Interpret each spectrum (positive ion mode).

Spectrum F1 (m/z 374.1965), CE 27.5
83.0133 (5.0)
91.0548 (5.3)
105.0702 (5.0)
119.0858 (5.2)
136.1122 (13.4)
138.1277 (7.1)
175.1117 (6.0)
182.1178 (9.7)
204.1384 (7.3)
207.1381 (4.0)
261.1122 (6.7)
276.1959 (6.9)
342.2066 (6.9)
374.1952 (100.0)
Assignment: C21H28NO5+; most likely C21H27NO5 as [M+H]+. No structure assigned.
Annotated peaks: 374.1952 C21H28NO5+ (precursor); 276.1959 C17H26NO2+ loss of C4H2O3; 261.1122 C15H17O4+ loss of C6H11NO; 207.1381 C13H19O2+ loss of C8H9NO3; 204.1384 C13H18NO+ loss of C8H10O4; 182.1178 C10H16NO2+ loss of C11H12O3; 175.1117 C12H15O+ loss of C9H13NO4; 138.1277 C9H16N+; 136.1122 C9H14N+; 119.0858 C9H11+; 105.0702 C8H9+; 91.0548 C7H7+; 83.0133 C4H3O2+

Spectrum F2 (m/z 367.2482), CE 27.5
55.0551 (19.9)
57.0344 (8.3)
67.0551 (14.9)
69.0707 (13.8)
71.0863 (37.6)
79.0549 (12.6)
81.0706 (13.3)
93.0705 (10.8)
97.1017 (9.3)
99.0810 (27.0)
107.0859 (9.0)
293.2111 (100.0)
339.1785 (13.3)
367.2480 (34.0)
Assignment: Best ion formula, uncertain: C21H35O5+.
Annotated peaks: 367.2480 C21H35O5+ (precursor); 293.2111 C18H29O3+ loss of C3H6O2; 107.0859 C8H11+; 99.0810 C6H11O+; 97.1017 C7H13+; 93.0705 C7H9+; 81.0706 C6H9+; 79.0549 C6H7+; 71.0863 C5H11+; 69.0707 C5H9+; 67.0551 C5H7+; 57.0344 C3H5O+; 55.0551 C4H7+

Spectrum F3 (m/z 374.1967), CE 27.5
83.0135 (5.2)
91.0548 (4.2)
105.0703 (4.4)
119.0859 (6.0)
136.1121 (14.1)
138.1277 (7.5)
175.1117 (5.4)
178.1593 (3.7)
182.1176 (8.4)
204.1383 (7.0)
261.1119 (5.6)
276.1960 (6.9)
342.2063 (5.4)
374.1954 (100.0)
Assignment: C21H28NO5+; most likely C21H27NO5 as [M+H]+. No structure assigned.
Annotated peaks: 374.1954 C21H28NO5+ (precursor); 276.1960 C17H26NO2+ loss of C4H2O3; 261.1119 C15H17O4+ loss of C6H11NO; 204.1383 C13H18NO+ loss of C8H10O4; 182.1176 C10H16NO2+ loss of C11H12O3; 178.1593 C12H20N+ loss of C9H8O5; 175.1117 C12H15O+ loss of C9H13NO4; 138.1277 C9H16N+; 136.1121 C9H14N+; 119.0859 C9H11+; 105.0703 C8H9+; 91.0548 C7H7+; 83.0135 C4H3O2+

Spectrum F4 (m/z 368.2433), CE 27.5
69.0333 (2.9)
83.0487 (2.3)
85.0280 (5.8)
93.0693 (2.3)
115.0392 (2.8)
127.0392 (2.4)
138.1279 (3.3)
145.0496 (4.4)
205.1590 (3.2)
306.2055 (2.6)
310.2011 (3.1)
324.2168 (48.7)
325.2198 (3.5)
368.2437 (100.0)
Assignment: Best ion formula, uncertain: C20H34NO5+.
Annotated peaks: 368.2437 C20H34NO5+ (precursor); 324.2168 C18H30NO4+ loss of C2H4O; 310.2011 C17H28NO4+ loss of C3H6O; 306.2055 C18H28NO3+ loss of C2H6O2; 205.1590 C14H21O+ loss of C6H13NO4; 145.0496 C6H9O4+; 138.1279 C9H16N+; 127.0392 C6H7O3+; 115.0392 C5H7O3+; 93.0693 C7H9+; 85.0280 C4H5O2+; 83.0487 C5H7O+; 69.0333 C4H5O+

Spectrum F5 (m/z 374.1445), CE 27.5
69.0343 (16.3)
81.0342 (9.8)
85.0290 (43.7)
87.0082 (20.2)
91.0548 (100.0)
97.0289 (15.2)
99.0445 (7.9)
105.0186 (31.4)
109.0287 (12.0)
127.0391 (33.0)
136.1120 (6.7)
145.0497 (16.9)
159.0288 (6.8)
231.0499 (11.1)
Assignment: Tentatively O=C(O)CC(=O)OCC1OC(OCc2ccccc2)C(O)C(O)C1O or a related isomer (C16H20O9, [M+NH4]+).
Annotated peaks: 231.0499 C9H11O7+ loss of C7H13NO2; 159.0288 C6H7O5+; 145.0497 C6H9O4+; 127.0391 C6H7O3+; 109.0287 C6H5O2+; 105.0186 C3H5O4+; 99.0445 C5H7O2+; 97.0289 C5H5O2+; 91.0548 C7H7+; 87.0082 C3H3O3+; 85.0290 C4H5O2+; 81.0342 C5H5O+; 69.0343 C4H5O+
Candidates for C16H20O9 [M+NH4]+, with the chance of each: O=C(O)CC(=O)OCC1OC(OCc2ccccc2)C(O)C(O)C1O (0.55); none of these (0.45)

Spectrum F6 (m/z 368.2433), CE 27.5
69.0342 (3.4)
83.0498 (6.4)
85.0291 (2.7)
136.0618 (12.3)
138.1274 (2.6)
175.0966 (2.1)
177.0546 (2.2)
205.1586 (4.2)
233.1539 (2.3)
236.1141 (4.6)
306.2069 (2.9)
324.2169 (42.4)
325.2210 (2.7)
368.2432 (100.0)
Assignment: Best ion formula, uncertain: C20H34NO5+.
Annotated peaks: 368.2432 C20H34NO5+ (precursor); 324.2169 C18H30NO4+ loss of C2H4O; 306.2069 C18H28NO3+ loss of C2H6O2; 233.1539 C15H21O2+ loss of C5H13NO3; 205.1586 C14H21O+ loss of C6H13NO4; 177.0546 C10H9O3+ loss of C10H25NO2; 175.0966 C8H15O4+ loss of C12H19NO; 138.1274 C9H16N+; 85.0291 C4H5O2+; 83.0498 C5H7O+; 69.0342 C4H5O+

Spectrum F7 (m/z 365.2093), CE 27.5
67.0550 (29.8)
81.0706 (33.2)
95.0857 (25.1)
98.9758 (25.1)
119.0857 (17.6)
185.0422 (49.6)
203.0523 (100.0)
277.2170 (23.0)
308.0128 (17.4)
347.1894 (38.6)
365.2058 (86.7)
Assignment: Best ion formula, uncertain: C22H30NaO3+.

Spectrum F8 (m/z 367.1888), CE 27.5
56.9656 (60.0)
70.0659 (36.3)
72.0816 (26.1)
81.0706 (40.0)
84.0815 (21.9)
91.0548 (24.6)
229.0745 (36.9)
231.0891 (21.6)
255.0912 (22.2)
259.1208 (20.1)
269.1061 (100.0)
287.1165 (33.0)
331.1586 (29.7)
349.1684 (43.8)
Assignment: Reads as metal adduct ion.

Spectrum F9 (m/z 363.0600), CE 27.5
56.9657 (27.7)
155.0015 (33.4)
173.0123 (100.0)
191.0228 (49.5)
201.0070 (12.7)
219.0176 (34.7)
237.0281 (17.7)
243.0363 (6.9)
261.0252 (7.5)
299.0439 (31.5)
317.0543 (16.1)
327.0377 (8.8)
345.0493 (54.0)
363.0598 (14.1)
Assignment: Reads as metal adduct ion.

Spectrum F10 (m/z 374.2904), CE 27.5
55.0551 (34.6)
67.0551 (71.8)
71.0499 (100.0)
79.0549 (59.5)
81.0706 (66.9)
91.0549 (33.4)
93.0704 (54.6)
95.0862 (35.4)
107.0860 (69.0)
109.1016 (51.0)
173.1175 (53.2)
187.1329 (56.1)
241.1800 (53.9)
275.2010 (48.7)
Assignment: C20H40NO5+; most likely C20H36O5 as [M+NH4]+. No structure assigned.
Annotated peaks: 275.2010 C18H27O2+ loss of C2H13NO3; 241.1800 C14H25O3+ loss of C6H15NO2; 187.1329 C10H19O3+ loss of C10H21NO2; 173.1175 C9H17O3+; 109.1016 C8H13+; 107.0860 C8H11+; 95.0862 C7H11+; 93.0704 C7H9+; 91.0549 C7H7+; 81.0706 C6H9+; 79.0549 C6H7+; 71.0499 C4H7O+; 67.0551 C5H7+; 55.0551 C4H7+

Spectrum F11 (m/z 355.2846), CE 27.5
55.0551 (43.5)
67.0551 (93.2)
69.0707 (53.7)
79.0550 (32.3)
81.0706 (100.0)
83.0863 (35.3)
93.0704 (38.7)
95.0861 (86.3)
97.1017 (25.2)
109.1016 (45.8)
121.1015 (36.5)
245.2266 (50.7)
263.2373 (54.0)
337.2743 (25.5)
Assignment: Neutral losses: H2O to 337.2743. Small ions: 121.1015 C9H13+, 109.1016 C8H13+, 97.1017 C7H13+, 95.0861 C7H11+, 93.0704 C7H9+.

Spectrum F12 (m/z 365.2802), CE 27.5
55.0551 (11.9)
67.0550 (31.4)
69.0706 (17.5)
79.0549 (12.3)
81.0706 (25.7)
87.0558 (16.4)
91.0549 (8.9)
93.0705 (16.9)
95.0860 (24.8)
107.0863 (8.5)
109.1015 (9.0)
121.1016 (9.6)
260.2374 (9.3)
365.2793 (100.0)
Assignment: C21H37N2O3+; most likely C21H36N2O3 as [M+H]+. No structure assigned.
Annotated peaks: 365.2793 C21H37N2O3+ (precursor); 260.2374 C18H30N+ loss of C3H7NO3; 121.1016 C9H13+; 109.1015 C8H13+; 107.0863 C8H11+; 95.0860 C7H11+; 93.0705 C7H9+; 91.0549 C7H7+; 87.0558 C3H7N2O+; 81.0706 C6H9+; 79.0549 C6H7+; 69.0706 C5H9+; 67.0550 C5H7+; 55.0551 C4H7+
Candidates for C21H36N2O3 [M+H]+, with the chance of each: CCC=CCC=CCC=CCCCCCCCNC(CC(N)=O)C(=O)O (in silico) (0.14); none of these (0.86)

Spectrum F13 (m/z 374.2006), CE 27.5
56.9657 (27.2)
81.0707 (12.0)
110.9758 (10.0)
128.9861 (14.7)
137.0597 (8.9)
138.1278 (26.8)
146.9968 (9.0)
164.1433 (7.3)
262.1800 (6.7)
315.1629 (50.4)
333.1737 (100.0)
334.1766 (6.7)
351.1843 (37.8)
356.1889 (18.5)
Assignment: Small ions: 164.1433 C11H18N+, 138.1278 C9H16N+.

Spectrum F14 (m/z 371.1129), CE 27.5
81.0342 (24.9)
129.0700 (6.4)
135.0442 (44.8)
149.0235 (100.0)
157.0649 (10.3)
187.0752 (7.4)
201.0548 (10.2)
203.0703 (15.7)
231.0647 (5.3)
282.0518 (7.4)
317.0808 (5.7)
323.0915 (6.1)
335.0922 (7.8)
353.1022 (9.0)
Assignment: Tentatively OC1OCC2C(c3ccc4c(c3)OCO4)OC(c3ccc4c(c3)OCO4)C12 or a related isomer (C20H18O7, [M+H]+).
Annotated peaks: 353.1022 C20H17O6+ loss of H2O; 335.0922 C20H15O5+ loss of 2 H2O; 323.0915 C19H15O5+ loss of CH4O2; 317.0808 C20H13O4+ loss of 3 H2O; 231.0647 C13H11O4+ loss of C7H8O3; 203.0703 C12H11O3+ loss of C8H8O4; 201.0548 C12H9O3+ loss of C8H10O4; 187.0752 C12H11O2+ loss of C8H8O5; 157.0649 C11H9O+; 149.0235 C8H5O3+; 135.0442 C8H7O2+; 129.0700 C10H9+; 81.0342 C5H5O+
Candidates for C20H18O7 [M+H]+, with the chance of each: Sesaminone, O=C(c1ccc2c(c1)OCO2)C1COC(c2ccc3c(c2)OCO3)C1CO (0.15); 4-Hydroxysesamin, OC1OC(c2ccc3c(c2)OCO3)C2COC(c3ccc4c(c3)OCO4)C12 (0.09); paulownin, OC12COC(c3ccc4c(c3)OCO4)C1COC2c1ccc2c(c1)OCO2 (0.07); OC1OCC2C(c3ccc4c(c3)OCO4)OC(c3ccc4c(c3)OCO4)C12 (0.03); OC1(c2ccc3c(c2)OCO3)OCC2C(c3ccc4c(c3)OCO4)OCC21 (in silico) (0.03); none of these (0.63)

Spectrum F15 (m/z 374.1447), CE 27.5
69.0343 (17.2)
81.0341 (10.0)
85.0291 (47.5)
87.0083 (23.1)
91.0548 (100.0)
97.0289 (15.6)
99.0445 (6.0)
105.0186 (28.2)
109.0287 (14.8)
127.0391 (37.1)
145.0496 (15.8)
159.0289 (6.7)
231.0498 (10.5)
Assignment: Tentatively O=C(O)CC(=O)OCC1OC(OCc2ccccc2)C(O)C(O)C1O or a related isomer (C16H20O9, [M+NH4]+).
Annotated peaks: 231.0498 C9H11O7+ loss of C7H13NO2; 159.0289 C6H7O5+; 145.0496 C6H9O4+; 127.0391 C6H7O3+; 109.0287 C6H5O2+; 105.0186 C3H5O4+; 99.0445 C5H7O2+; 97.0289 C5H5O2+; 91.0548 C7H7+; 87.0083 C3H3O3+; 85.0291 C4H5O2+; 81.0341 C5H5O+; 69.0343 C4H5O+
Candidates for C16H20O9 [M+NH4]+, with the chance of each: O=C(O)CC(=O)OCC1OC(OCc2ccccc2)C(O)C(O)C1O (0.56); none of these (0.44)

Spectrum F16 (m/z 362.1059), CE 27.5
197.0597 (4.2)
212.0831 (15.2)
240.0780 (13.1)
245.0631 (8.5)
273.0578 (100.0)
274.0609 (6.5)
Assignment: Tentative formulas, best first: C18H20NO5S+ (91% of fragment height). The first would be C18H19NO5S as [M+H]+. Assuming C18H20NO5S+: main product ions: 273.0578 C15H13O3S+, 245.0631 C14H13O2S+, 197.0597 C13H9O2+.

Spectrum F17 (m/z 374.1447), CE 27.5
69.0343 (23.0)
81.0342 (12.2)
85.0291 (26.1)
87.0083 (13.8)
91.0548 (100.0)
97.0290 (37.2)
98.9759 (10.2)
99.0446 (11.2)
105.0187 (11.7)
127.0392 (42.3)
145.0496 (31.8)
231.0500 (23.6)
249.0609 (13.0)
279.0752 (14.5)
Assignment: Tentatively O=C(O)CC(=O)OCC1OC(OCc2ccccc2)C(O)C(O)C1O or a related isomer (C16H20O9, [M+NH4]+).
Annotated peaks: 249.0609 C9H13O8+ loss of C7H11NO; 231.0500 C9H11O7+ loss of C7H13NO2; 145.0496 C6H9O4+; 127.0392 C6H7O3+; 105.0187 C3H5O4+; 99.0446 C5H7O2+; 97.0290 C5H5O2+; 91.0548 C7H7+; 87.0083 C3H3O3+; 85.0291 C4H5O2+; 81.0342 C5H5O+; 69.0343 C4H5O+
Candidates for C16H20O9 [M+NH4]+, with the chance of each: O=C(O)CC(=O)OCC1OC(OCc2ccccc2)C(O)C(O)C1O (0.53); none of these (0.47)

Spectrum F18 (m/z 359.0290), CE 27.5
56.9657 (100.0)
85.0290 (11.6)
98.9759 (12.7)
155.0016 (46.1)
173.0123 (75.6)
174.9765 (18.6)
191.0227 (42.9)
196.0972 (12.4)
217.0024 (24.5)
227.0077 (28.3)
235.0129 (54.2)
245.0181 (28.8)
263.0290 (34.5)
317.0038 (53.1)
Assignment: Small ions: 85.0290 C4H5O2+.

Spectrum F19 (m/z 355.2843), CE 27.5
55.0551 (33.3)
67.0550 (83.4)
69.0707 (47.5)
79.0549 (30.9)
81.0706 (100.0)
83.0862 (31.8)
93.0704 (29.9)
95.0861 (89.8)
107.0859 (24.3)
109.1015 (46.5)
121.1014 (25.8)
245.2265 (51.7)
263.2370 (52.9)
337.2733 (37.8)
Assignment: C21H39O4+; most likely C21H38O4 as [M+H]+. No structure assigned.
Annotated peaks: 337.2733 C21H37O3+ loss of H2O; 263.2370 C18H31O+ loss of C3H8O3; 245.2265 C18H29+ loss of C3H10O4; 121.1014 C9H13+; 109.1015 C8H13+; 107.0859 C8H11+; 95.0861 C7H11+; 93.0704 C7H9+; 83.0862 C6H11+; 81.0706 C6H9+; 79.0549 C6H7+; 69.0707 C5H9+; 67.0550 C5H7+; 55.0551 C4H7+

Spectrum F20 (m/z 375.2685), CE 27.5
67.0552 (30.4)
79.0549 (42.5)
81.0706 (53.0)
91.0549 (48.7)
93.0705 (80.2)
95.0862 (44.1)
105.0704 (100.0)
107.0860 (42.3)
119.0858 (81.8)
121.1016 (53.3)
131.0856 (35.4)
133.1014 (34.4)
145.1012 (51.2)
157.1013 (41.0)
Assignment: Best ion formula, uncertain: C27H35O+.
Annotated peaks: 157.1013 C12H13+; 145.1012 C11H13+; 133.1014 C10H13+; 131.0856 C10H11+; 121.1016 C9H13+; 119.0858 C9H11+; 107.0860 C8H11+; 105.0704 C8H9+; 95.0862 C7H11+; 93.0705 C7H9+; 91.0549 C7H7+; 81.0706 C6H9+; 79.0549 C6H7+; 67.0552 C5H7+
Candidates, with the chance of each: 3-hydroxy-10'-apo-alpha-carotenal, CC(C=CC=O)=CC=CC=C(C)C=CC=C(C)C=CC1C(C)=CC(O)CC1(C)C as [M+H-H2O]+ (0.13); CC(C=CC=O)=CC=CC=C(C)C=CC=C(C)C=CC1C(C)=CC=CC1(C)C as [M+H]+ (in silico) (0.09); none of these (0.78)

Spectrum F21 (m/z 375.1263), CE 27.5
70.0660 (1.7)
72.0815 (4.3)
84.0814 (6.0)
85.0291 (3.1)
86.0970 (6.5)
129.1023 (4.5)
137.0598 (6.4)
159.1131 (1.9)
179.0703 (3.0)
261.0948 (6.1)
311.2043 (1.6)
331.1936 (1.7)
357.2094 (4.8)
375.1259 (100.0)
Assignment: Small ions: 159.1131 C7H15N2O2+, 129.1023 C6H13N2O+, 86.0970 C5H12N+. Commonly read as 86.0970 (leucine or isoleucine immonium), though other structures fit.

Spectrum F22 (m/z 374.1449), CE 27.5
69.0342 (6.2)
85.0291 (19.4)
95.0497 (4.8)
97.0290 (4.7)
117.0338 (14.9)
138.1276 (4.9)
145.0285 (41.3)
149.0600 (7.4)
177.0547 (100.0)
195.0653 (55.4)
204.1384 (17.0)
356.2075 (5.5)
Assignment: Tentatively COc1cc(C=CC(=O)O)ccc1OC1OC(CO)C(O)C(O)C1O or a related isomer (C16H20O9, [M+NH4]+).
Annotated peaks: 204.1384 C13H18NO+ loss of C3H6O8; 195.0653 C10H11O4+ loss of C6H13NO5; 177.0547 C10H9O3+ loss of C6H15NO6; 149.0600 C9H9O2+; 145.0285 C9H5O2+; 117.0338 C8H5O+; 97.0290 C5H5O2+; 95.0497 C6H7O+; 85.0291 C4H5O2+; 69.0342 C4H5O+
Candidates for C16H20O9 [M+NH4]+, with the chance of each: COc1cc(C=CC(=O)O)ccc1OC1OC(CO)C(O)C(O)C1O (0.59); Feruloyl Hexoside, COc1cc(C=CC(=O)OC2OC(CO)C(O)C(O)C2O)ccc1O (0.12); none of these (0.29)

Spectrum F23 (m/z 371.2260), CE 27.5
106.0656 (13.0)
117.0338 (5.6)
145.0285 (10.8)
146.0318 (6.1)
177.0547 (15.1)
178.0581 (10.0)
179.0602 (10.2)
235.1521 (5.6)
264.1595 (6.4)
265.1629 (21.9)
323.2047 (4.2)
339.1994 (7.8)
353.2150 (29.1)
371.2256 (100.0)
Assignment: Neutral losses: H2O to 353.2150, CH4O to 339.1994. Small ions: 106.0656 C7H8N+. Tentative formulas, best first: C20H35O4S+ (57% of fragment height).

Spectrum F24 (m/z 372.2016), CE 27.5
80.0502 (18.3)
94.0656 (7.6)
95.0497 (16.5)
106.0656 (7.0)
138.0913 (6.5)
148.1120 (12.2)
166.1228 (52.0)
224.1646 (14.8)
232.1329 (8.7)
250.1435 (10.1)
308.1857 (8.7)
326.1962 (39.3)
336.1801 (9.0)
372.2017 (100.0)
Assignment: C18H30NO7+; most likely C18H29NO7 as [M+H]+. No structure assigned.
Annotated peaks: 372.2017 C18H30NO7+ (precursor); 336.1801 C18H26NO5+ loss of 2 H2O; 326.1962 C17H28NO5+ loss of CH2O2; 308.1857 C17H26NO4+ loss of CH2O2 + H2O; 250.1435 C14H20NO3+ loss of C4H10O4; 224.1646 C13H22NO2+ loss of C5H8O5; 166.1228 C10H16NO+; 148.1120 C10H14N+; 138.0913 C8H12NO+; 106.0656 C7H8N+; 95.0497 C6H7O+; 94.0656 C6H8N+; 80.0502 C5H6N+

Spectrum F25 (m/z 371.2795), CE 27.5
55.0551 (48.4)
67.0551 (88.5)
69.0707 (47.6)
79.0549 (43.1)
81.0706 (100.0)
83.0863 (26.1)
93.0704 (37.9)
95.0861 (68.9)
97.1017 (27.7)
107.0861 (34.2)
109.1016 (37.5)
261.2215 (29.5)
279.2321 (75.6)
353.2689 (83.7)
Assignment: C21H39O5+; most likely C21H38O5 as [M+H]+. No structure assigned.
Annotated peaks: 353.2689 C21H37O4+ loss of H2O; 279.2321 C18H31O2+ loss of C3H8O3; 261.2215 C18H29O+ loss of C3H10O4; 109.1016 C8H13+; 107.0861 C8H11+; 97.1017 C7H13+; 95.0861 C7H11+; 93.0704 C7H9+; 83.0863 C6H11+; 81.0706 C6H9+; 79.0549 C6H7+; 69.0707 C5H9+; 67.0551 C5H7+; 55.0551 C4H7+

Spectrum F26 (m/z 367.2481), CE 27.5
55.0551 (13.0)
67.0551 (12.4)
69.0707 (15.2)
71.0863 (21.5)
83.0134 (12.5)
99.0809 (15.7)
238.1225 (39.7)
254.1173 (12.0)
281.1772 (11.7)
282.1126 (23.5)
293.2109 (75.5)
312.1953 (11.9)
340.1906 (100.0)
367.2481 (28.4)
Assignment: Best ion formula, uncertain: C21H35O5+.

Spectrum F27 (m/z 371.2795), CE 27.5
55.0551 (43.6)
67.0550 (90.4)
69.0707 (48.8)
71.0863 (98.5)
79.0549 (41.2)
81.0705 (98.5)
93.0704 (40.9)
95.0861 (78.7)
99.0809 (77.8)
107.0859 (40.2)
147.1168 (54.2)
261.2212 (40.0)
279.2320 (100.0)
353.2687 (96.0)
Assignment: C21H39O5+; most likely C21H38O5 as [M+H]+. No structure assigned.
Annotated peaks: 353.2687 C21H37O4+ loss of H2O; 279.2320 C18H31O2+ loss of C3H8O3; 261.2212 C18H29O+ loss of C3H10O4; 147.1168 C11H15+; 107.0859 C8H11+; 99.0809 C6H11O+; 95.0861 C7H11+; 93.0704 C7H9+; 81.0705 C6H9+; 79.0549 C6H7+; 71.0863 C5H11+; 69.0707 C5H9+; 67.0550 C5H7+; 55.0551 C4H7+

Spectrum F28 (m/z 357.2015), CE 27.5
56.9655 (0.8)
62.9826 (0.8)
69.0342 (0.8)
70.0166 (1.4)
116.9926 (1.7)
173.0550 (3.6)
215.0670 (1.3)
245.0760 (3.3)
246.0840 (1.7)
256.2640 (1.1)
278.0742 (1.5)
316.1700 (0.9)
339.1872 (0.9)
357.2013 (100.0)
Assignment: Unassigned.

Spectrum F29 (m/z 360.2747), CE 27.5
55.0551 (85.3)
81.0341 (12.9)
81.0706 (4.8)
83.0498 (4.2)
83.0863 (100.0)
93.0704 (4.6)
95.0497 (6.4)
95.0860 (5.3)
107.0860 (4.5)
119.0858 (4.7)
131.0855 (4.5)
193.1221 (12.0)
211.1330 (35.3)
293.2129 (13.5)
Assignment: C19H38NO5+; most likely C19H34O5 as [M+NH4]+. No structure assigned.
Annotated peaks: 193.1221 C12H17O2+ loss of C7H21NO3; 131.0855 C10H11+; 119.0858 C9H11+; 107.0860 C8H11+; 95.0860 C7H11+; 95.0497 C6H7O+; 93.0704 C7H9+; 83.0863 C6H11+; 83.0498 C5H7O+; 81.0706 C6H9+; 81.0341 C5H5O+; 55.0551 C4H7+

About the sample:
Species named by the depositors: Stemona japonica
MS platform: Q Exactive
Project: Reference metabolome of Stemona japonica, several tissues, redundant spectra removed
